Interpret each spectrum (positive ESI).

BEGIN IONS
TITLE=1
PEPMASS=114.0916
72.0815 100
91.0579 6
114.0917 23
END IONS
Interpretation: Best ion formula, uncertain: C6H12NO+. Estimated probability 0.86. tR 289 s.
Structure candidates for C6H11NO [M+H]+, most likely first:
N-cyclopropyl-N-methylacetamide, CC(=O)N(C)C1CC1 (20%)
1-(2,2-dimethylaziridin-1-yl)ethanone, CC(=O)N1CC1(C)C (6%)
N-acetylpyrrolidine, CC(=O)N1CCCC1 (4%)
other (70%)
Peak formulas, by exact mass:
72.0815 C4H10N+
114.0917 C6H12NO+ precursor

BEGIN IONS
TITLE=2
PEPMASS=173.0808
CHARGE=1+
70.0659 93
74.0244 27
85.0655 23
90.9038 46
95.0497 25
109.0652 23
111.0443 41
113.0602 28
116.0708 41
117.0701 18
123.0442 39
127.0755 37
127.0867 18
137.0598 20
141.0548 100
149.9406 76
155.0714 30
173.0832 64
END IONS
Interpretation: Neutral losses: H2O to 155.0714, CH4O to 141.0548, CH2O2 to 127.0755, C2H4O2 to 113.0602. Small ions: 141.0548 C7H9O3+, 127.0867 C6H11N2O+, 127.0755 C7H11O2+, 116.0708 C5H10NO2+, 113.0602 C6H9O2+, 111.0443 C6H7O2+, 109.0652 C7H9O+, 95.0497 C6H7O+. tR 290 s.

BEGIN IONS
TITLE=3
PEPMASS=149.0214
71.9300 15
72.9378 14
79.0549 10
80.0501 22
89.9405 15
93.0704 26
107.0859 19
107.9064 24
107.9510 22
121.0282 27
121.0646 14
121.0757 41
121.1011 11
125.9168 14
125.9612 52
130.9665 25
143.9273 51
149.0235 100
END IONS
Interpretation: Best ion formula, uncertain: C8H5O3+. tR 291 s.

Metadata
Mass spectrometer: Q Exactive
Sample: medium: modified MYM agar; extract: ethyl acetate; run type: medium control
Study: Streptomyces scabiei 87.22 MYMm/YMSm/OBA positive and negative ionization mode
